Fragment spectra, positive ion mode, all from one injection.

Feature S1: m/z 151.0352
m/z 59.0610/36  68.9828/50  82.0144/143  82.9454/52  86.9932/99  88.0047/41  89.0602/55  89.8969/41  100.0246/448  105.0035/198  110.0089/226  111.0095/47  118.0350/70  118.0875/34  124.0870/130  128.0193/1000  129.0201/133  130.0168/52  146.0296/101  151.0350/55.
Likely magnesium adduct ion: MgC5H7N2O2+. RT 6.1 min.

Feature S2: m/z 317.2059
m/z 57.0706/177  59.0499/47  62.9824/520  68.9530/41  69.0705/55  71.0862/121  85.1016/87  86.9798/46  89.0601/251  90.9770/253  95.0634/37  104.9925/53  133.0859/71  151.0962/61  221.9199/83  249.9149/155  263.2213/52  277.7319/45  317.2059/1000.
Small ions: 151.0962 C6H15O4+, 133.0859 C6H13O3+, 89.0601 C4H9O2+, 85.1016 C6H13+. RT 6.0 min.

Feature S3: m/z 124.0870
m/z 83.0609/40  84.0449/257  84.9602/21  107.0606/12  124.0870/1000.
Ion formula C6H10N3+; adduct and structure open. A better scan would help confirm this. RT 6.1 min.

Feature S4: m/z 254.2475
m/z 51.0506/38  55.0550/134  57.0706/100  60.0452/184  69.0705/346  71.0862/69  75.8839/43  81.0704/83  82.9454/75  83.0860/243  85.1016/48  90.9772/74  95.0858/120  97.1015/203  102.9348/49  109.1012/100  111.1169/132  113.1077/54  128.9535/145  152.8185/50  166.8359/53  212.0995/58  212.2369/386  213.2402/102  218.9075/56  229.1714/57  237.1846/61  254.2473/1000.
C16H32NO+; most likely C16H31NO as [M+H]+. No structure assigned. RT 6.0 min.
Fragment ions: 55.0550 C4H7+ | 57.0706 C4H9+ | 60.0452 C2H6NO+ | 69.0705 C5H9+ | 71.0862 C5H11+ | 81.0704 C6H9+ | 83.0860 C6H11+ | 85.1016 C6H13+ | 95.0858 C7H11+ | 97.1015 C7H13+ | 109.1012 C8H13+ | 111.1169 C8H15+ | 212.2369 C14H30N+ (loss of C2H2O) | 254.2473 precursor

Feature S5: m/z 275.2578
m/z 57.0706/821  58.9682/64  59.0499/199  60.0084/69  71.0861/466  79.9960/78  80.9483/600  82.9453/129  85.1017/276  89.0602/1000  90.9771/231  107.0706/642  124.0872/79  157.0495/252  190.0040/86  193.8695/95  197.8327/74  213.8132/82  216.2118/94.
[M+H]+ of C16H34O3; a weak lead is 2-(2-dodecoxyethoxy)ethanol, CCCCCCCCCCCCOCCOCCO or something close to it. RT 6.0 min.
Fragment ions: 57.0706 C4H9+ | 59.0499 C3H7O+ | 71.0861 C5H11+ | 85.1017 C6H13+ | 107.0706 C4H11O3+
Structure candidates for C16H34O3 [M+H]+, most likely first: 2-(2-dodecoxyethoxy)ethanol, CCCCCCCCCCCCOCCOCCO, p=64% | 3-dodecoxy-2-methoxypropan-1-ol, CCCCCCCCCCCCOCC(CO)OC, p=9% | something else, p=27%

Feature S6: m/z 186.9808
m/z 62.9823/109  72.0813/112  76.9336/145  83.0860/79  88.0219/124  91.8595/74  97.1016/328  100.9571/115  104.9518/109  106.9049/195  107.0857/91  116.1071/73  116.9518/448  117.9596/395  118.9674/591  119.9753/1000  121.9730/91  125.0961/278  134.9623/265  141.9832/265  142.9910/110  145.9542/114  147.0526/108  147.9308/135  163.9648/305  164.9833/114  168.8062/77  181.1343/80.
Reads as inorganic or metal-containing ion. RT 6.0 min.

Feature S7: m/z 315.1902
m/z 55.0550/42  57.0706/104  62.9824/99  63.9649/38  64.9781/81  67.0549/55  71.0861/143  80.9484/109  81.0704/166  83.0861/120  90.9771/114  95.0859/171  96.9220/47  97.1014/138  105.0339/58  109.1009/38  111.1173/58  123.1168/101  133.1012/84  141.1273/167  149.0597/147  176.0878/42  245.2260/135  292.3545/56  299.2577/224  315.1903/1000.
Small ions: 141.1273 C9H17O+, 133.1012 C10H13+, 123.1168 C9H15+, 109.1009 C8H13+, 97.1014 C7H13+, 95.0859 C7H11+, 81.0704 C6H9+. RT 6.0 min.

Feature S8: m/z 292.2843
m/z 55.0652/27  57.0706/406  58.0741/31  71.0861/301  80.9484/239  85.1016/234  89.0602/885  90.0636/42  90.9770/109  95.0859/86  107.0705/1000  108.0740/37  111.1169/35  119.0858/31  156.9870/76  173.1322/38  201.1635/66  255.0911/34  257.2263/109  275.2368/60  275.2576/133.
[M+NH4]+ of C16H34O3; a weak lead is 2-(2-dodecoxyethoxy)ethanol, CCCCCCCCCCCCOCCOCCO or something close to it. RT 6.0 min.
Fragment ions: 57.0706 C4H9+ | 71.0861 C5H11+ | 85.1016 C6H13+ | 95.0859 C7H11+ | 107.0705 C4H11O3+ | 275.2576 C16H35O3+ (loss of NH3)
Structure candidates for C16H34O3 [M+NH4]+, most likely first: 2-(2-dodecoxyethoxy)ethanol, CCCCCCCCCCCCOCCOCCO, p=59% | something else, p=41%

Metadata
Source: Homo sapiens
MS platform: Q Exactive
Material: blood plasma
Data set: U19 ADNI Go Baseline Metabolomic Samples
Keywords: plasma
Accession: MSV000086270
